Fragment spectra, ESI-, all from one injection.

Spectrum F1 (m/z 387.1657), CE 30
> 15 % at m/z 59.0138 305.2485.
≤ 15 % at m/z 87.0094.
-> Best ion formula, uncertain: C18H27O9-. This scan alone may not settle the call. Some main peaks are unassigned, so the spectrum may be mixed. The spectrum may be mixed. Retention 4.5 min.

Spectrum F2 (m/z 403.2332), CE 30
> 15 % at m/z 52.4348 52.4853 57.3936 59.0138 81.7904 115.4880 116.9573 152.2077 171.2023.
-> The ion is C20H35O8-. Some main peaks are unassigned, so the spectrum may be mixed. The spectrum may be mixed. Retention 4.5 min.

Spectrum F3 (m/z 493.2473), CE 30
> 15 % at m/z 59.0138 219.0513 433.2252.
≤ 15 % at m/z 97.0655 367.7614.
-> No formula scored well. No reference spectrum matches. The spectrum may be mixed. Retention 4.5 min.

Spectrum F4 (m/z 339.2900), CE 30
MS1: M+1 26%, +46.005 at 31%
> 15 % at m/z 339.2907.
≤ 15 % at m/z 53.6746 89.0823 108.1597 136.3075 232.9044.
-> Best ion formula, uncertain: C21H39O3-. This scan alone may not settle the call. Retention 4.5 min.

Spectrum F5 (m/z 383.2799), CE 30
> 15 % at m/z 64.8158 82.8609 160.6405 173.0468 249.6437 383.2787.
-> Best ion formula, uncertain: C22H39O5-. This scan alone may not settle the call. The spectrum may be mixed. Retention 4.5 min.

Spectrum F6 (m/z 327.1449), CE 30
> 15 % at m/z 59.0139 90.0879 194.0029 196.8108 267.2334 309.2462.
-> Best ion formula, uncertain: C16H23O7-. This scan alone may not settle the call. The spectrum may be mixed. Retention 4.5 min.

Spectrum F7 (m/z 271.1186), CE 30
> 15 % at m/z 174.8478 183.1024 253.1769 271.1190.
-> The ion is C13H19O6-. This scan alone may not settle the call. The spectrum may be mixed. Retention 4.5 min.

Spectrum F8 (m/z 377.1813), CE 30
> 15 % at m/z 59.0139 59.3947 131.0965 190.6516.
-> Best ion formula, uncertain: C17H29O9-. This scan alone may not settle the call. Some main peaks are unassigned, so the spectrum may be mixed. The spectrum may be mixed. Retention 4.5 min.

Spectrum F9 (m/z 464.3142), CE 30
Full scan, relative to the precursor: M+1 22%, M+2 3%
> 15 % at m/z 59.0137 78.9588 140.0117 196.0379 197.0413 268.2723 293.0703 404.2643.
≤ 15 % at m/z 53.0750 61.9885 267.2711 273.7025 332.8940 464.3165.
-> Likely formula C23H48NO6P ([M-H]-, ion C23H47NO6P-). Estimated probability 0.97. Retention 4.5 min.
Peaks:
  464.3165 = C23H47NO6P- precursor
  196.0379 = C5H11NO5P-
  140.0117 = C2H7NO4P-
  78.9588 = O3P-
  59.0137 = C2H3O2-

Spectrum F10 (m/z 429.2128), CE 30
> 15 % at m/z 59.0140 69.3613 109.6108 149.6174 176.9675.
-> The ion is C21H33O9-. This scan alone may not settle the call. Estimated probability 0.97. The spectrum may be mixed. Retention 4.5 min.
Peaks:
  176.9675 = C4HO8-
  59.0140 = C2H3O2-

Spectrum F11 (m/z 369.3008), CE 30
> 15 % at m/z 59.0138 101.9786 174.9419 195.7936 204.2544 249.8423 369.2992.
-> Best ion formula, uncertain: C22H41O4-. The spectrum may be mixed. Retention 4.5 min.

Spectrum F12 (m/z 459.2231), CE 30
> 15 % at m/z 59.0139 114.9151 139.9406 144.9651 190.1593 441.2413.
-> Best ion formula, uncertain: C22H35O10-. This ion alone may not settle the call. Some main peaks are unassigned, so the spectrum may be mixed. The spectrum may be mixed. Retention 4.5 min.

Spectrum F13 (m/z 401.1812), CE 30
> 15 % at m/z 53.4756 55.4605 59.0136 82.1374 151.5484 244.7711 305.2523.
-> Best ion formula, uncertain: C19H29O9-. Some main peaks are unassigned, so the spectrum may be mixed. The spectrum may be mixed. Retention 4.5 min.

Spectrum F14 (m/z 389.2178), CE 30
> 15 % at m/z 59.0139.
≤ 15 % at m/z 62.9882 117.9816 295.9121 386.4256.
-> Best ion formula, uncertain: C19H33O8-. Estimated probability 0.84. The spectrum may be mixed. Retention 4.5 min.
Peaks:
  59.0139 = C2H3O2-

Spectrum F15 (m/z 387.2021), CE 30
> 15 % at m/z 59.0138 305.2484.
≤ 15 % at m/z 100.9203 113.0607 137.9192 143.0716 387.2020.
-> Best ion formula, uncertain: C19H31O8-. This scan alone may not settle the call. Some main peaks are unassigned, so the spectrum may be mixed. The spectrum may be mixed. Retention 4.5 min.

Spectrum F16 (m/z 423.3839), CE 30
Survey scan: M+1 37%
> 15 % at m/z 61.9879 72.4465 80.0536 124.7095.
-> Best ion formula, uncertain: C27H51O3-. This scan alone may not settle the call. Some main peaks are unassigned, so the spectrum may be mixed. Retention 4.5 min.

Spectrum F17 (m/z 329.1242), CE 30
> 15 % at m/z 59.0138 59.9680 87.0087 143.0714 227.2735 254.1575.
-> The ion is C15H21O8-. This scan alone may not settle the call. Estimated probability 0.92. The spectrum may be mixed. Retention 4.5 min.
Peaks:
  143.0714 = C7H11O3-
  87.0087 = C3H3O3-
  59.0138 = C2H3O2-

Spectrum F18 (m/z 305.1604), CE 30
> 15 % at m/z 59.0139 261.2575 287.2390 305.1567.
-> Best ion formula, uncertain: C14H25O7-. This scan alone may not settle the call. The spectrum may be mixed. Retention 4.5 min.

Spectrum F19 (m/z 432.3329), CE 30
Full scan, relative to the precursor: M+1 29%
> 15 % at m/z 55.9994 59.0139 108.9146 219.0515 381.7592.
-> Best ion formula, uncertain: C23H46NO6-. This scan alone may not settle the call. Some main peaks are unassigned, so the spectrum may be mixed. Retention 4.5 min.

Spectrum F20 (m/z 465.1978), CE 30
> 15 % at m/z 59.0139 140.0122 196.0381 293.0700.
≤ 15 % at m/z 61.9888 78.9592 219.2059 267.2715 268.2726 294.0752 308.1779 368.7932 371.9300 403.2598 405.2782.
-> Best ion formula, uncertain: C20H33O12-. This ion alone may not settle the call. The spectrum may be mixed. Retention 4.5 min.

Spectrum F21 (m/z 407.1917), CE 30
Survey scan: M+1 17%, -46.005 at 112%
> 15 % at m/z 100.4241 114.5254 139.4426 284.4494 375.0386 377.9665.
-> Best ion formula, uncertain: C18H31O10-. This scan alone may not settle the call. Some main peaks are unassigned, so the spectrum may be mixed. Retention 4.5 min.

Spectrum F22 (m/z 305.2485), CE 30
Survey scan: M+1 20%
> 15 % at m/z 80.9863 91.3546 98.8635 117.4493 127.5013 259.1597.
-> The ion is C20H33O2-. This scan alone may not settle the call. Some main peaks are unassigned, so the spectrum may be mixed. Retention 4.5 min.

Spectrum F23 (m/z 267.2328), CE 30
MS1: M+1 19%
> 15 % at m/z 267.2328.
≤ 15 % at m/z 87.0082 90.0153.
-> Best ion formula, uncertain: C17H31O2-. This ion alone may not settle the call. Retention 4.5 min.

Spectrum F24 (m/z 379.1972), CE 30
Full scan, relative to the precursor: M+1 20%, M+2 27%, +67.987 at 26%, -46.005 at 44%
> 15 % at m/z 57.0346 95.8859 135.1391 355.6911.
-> Best ion formula, uncertain: C17H31O9-. This scan alone may not settle the call. Some main peaks are unassigned, so the spectrum may be mixed. Retention 4.5 min.

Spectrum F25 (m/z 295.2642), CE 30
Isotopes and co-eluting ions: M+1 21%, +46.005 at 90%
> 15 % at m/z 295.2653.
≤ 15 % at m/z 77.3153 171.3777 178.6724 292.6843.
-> Best ion formula, uncertain: C19H35O2-. May be an in-source fragment. Retention 4.5 min.

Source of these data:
Species: Caenorhabditis elegans
Instrument: Thermo Orbitrap ID-X Tribrid
Method: negative mode lipidomics, C18
Genotype: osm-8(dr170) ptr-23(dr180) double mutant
Medium: NGM plates with OP50, 51 mM NaCl
Time: day 1 adult
Material: whole worms (day 1 adults)
This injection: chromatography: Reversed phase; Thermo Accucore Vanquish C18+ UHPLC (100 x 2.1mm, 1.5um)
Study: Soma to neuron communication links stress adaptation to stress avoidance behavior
